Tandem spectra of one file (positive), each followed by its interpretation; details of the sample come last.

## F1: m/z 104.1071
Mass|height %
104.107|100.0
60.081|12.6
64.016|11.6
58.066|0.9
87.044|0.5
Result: [M]+ of C5H14NO; best candidate, uncertain: Choline, C[N+](C)(C)CCO. This spectrum alone may not be enough to confirm it. Estimated probability 0.57. Elutes at 29 s.
Assigned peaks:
104.107 C5H14NO+ precursor
60.081 C3H10N+ loss of C2H4O
58.066 C3H8N+ loss of C2H6O
Candidates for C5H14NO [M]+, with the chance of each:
Choline, C[N+](C)(C)CCO 0.57
something else 0.43

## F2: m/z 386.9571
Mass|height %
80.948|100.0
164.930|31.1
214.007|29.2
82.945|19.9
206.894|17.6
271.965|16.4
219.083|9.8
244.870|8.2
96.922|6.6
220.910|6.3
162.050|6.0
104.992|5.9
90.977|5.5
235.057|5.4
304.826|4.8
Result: Likely inorganic or metal-containing ion. Estimated probability 0.65. Elutes at 30 s.

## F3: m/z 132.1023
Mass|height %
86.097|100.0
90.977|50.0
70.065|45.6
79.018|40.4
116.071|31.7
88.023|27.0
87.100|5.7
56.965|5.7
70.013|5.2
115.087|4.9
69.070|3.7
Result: C6H14NO2+; most likely C6H13NO2 as [M+H]+. No structure assigned. Likely class: Carboxylic acids and derivatives. Estimated probability 0.89. Elutes at 25 s.
Assigned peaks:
116.071 C5H10NO2+ loss of CH4
86.097 C5H12N+ loss of CH2O2
70.065 C4H8N+ loss of C2H6O2
Candidates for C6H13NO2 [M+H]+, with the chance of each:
Isoleucine, CCC(C)C(N)C(=O)O 0.13
Leucine, CC(C)CC(N)C(=O)O 0.05
something else 0.82

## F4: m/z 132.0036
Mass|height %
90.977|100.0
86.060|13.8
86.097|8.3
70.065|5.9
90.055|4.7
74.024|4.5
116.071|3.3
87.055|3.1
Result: Likely salt cluster ion: C3H4NO2Na2+. Estimated probability 0.97. Elutes at 28 s.

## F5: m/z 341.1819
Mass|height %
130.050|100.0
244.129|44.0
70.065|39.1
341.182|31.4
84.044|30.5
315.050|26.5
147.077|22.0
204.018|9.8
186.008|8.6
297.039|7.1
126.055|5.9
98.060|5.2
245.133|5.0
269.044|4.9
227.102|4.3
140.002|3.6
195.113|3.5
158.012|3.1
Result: Tentatively Pro-Pro-Gln, NC(=O)CCC(NC(=O)C1CCCN1C(=O)C1CCCN1)C(=O)O or a related isomer (C15H24N4O5, [M+H]+). Likely class: Polypeptides. Estimated probability 0.60. Elutes at 38 s.
Assigned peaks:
341.182 C15H25N4O5+ precursor
244.129 C10H18N3O4+ loss of C5H7NO
227.102 C10H15N2O4+ loss of C5H10N2O
147.077 C5H11N2O3+ loss of C10H14N2O2
130.050 C5H8NO3+
126.055 C6H8NO2+
98.060 C5H8NO+
84.044 C4H6NO+
70.065 C4H8N+
Candidates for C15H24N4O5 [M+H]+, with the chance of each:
Pro-Pro-Gln, NC(=O)CCC(NC(=O)C1CCCN1C(=O)C1CCCN1)C(=O)O 0.60
something else 0.40

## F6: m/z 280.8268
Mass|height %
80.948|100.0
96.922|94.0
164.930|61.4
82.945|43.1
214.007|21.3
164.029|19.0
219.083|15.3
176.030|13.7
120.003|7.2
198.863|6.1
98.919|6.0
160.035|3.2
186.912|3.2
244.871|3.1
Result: Likely inorganic or metal-containing ion. Estimated probability 0.80. Elutes at 29 s.

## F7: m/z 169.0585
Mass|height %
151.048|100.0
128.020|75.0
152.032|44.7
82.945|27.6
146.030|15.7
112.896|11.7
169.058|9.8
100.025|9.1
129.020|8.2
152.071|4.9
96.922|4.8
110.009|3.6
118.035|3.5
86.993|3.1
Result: Likely Glutamine, NC(=O)CCC(N)C(=O)O (C5H10N2O3, [M+Na]+). Likely class: Carboxylic acids and derivatives. Estimated probability 0.87. Elutes at 28 s.
Assigned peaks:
169.058 C5H10N2NaO3+ precursor
152.032 C5H7NNaO3+ loss of NH3
151.048 C5H8N2NaO2+ loss of H2O
Candidates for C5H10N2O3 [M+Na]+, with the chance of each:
Glutamine, NC(=O)CCC(N)C(=O)O 0.87
something else 0.13

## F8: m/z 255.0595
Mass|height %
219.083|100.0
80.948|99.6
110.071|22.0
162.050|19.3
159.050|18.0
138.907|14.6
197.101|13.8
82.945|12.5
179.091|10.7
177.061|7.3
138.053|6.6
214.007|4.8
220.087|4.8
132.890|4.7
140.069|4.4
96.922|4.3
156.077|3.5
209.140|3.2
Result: Losses from the precursor: HCl to 219.083. Elutes at 31 s.

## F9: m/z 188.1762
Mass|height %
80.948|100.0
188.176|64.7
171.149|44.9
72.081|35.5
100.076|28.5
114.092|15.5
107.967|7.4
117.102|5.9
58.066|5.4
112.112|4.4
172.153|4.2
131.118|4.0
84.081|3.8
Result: C9H22N3O+; most likely C9H21N3O as [M+H]+. No structure assigned. Likely class: Carboximidic acids and derivatives. Estimated probability 1.00. Elutes at 29 s.
Assigned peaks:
188.176 C9H22N3O+ precursor
171.149 C9H19N2O+ loss of NH3
117.102 C5H13N2O+ loss of C4H9N
114.092 C6H12NO+ loss of C3H10N2
112.112 C7H14N+ loss of C2H8N2O
100.076 C5H10NO+ loss of C4H12N2
72.081 C4H10N+ loss of C5H12N2O
58.066 C3H8N+ loss of C6H14N2O
Candidates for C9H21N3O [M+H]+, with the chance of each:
N1-Acetylspermidine, CC(=O)NCCCNCCCCN 0.36
N8-Acetylspermidine, CC(=O)NCCCCNCCCN 0.07
something else 0.57

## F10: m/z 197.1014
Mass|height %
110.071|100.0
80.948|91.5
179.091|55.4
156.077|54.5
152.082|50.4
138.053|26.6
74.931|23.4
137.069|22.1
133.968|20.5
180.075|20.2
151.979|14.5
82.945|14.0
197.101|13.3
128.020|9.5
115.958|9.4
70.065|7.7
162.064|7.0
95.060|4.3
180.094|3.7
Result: C6H14N4NaO2+; most likely C6H14N4O2 as [M+Na]+. No structure assigned. Estimated probability 0.84. Elutes at 32 s.
Assigned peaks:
197.101 C6H14N4NaO2+ precursor
180.075 C6H11N3NaO2+ loss of NH3
179.091 C6H12N4NaO+ loss of H2O
156.077 C6H10N3O2+ loss of H4NNa
138.053 C5H9NNaO2+ loss of CH5N3
137.069 C5H10N2NaO+ loss of CH4N2O
110.071 C5H8N3+ loss of CH6NNaO2
95.060 C5H7N2+ loss of CH7N2NaO2
70.065 C4H8N+ loss of C2H6N3NaO2
Candidates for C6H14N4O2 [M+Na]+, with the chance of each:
Arginine, NC(N)=NCCCC(N)C(=O)O 0.28
something else 0.72

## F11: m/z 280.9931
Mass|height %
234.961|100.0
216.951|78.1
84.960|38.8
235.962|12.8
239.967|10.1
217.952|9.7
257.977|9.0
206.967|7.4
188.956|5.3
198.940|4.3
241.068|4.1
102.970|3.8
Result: Likely inorganic or metal-containing ion. Estimated probability 0.80. Elutes at 25 s.

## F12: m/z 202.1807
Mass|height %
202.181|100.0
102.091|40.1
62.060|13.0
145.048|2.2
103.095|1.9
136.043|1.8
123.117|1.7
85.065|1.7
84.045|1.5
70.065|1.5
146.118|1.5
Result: Likely 4-Hydroxy-1-(2-hydroxyethyl)-2,2,6,6-tetramethylpiperidine, CC1(C)CC(O)CC(C)(C)N1CCO (C11H23NO2, [M+H]+). Likely class: Piperidines. Estimated probability 0.78. Elutes at 38 s.
Assigned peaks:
202.181 C11H24NO2+ precursor
123.117 C9H15+ loss of C2H9NO2
102.091 C5H12NO+ loss of C6H12O
85.065 C5H9O+ loss of C6H15NO
62.060 C2H8NO+ loss of C9H16O
Candidates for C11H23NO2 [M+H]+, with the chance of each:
4-Hydroxy-1-(2-hydroxyethyl)-2,2,6,6-tetramethylpiperidine, CC1(C)CC(O)CC(C)(C)N1CCO 0.78
1-(2-hydroxyethyl)-2,2,5,6-tetramethylpiperidin-4-ol, CC1C(O)CC(C)(C)N(CCO)C1C 0.04
1-(2-hydroxyethyl)-2,2,5,5-tetramethylpiperidin-4-ol, CC1(C)CN(CCO)C(C)(C)CC1O 0.04
something else 0.14

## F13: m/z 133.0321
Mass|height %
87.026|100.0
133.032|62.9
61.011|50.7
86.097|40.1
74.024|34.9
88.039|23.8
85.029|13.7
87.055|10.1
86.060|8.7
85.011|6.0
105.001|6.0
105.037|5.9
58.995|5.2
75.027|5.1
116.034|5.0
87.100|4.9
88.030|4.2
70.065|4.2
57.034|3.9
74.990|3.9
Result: Losses from the precursor: CH2O2 to 87.026, CH4S to 85.029. Small ions: 87.055 C3H7N2O+, 85.029 C4H5O2+. Elutes at 37 s.

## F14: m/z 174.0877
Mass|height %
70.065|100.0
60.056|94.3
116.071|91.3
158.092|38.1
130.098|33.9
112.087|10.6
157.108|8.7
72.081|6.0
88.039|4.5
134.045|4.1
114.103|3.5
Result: Ion formula probably C6H12N3O3+. Estimated probability 0.51. Elutes at 34 s.
Assigned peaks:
130.098 C5H12N3O+ loss of CO2
116.071 C5H10NO2+ loss of CH2N2O
112.087 C5H10N3+ loss of CH2O3
88.039 C3H6NO2+ loss of C3H6N2O
72.081 C4H10N+ loss of C2H2N2O3
70.065 C4H8N+ loss of C2H4N2O3
Candidates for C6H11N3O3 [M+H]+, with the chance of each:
2-oxoarginine, N=C(N)NCCCC(=O)C(=O)O 0.30
something else 0.70

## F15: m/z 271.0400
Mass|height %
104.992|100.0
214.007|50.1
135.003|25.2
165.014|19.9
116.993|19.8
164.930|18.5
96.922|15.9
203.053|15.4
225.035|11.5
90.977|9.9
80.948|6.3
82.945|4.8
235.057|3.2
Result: Tentative formulas, best first: C8H16O6PS+ (60% of fragment height). Losses from the precursor: CH2O2 to 225.035. Elutes at 28 s.

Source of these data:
Organism: Staphylococcus aureus
Acquired on: Q Exactive
Study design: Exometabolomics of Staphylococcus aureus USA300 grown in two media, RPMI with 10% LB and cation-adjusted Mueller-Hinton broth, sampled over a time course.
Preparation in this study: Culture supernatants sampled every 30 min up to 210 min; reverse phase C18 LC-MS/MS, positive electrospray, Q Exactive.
Medium: RPMI + 10% LB
Time: 210 min
Method: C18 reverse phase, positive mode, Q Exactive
Material: culture supernatant
Study: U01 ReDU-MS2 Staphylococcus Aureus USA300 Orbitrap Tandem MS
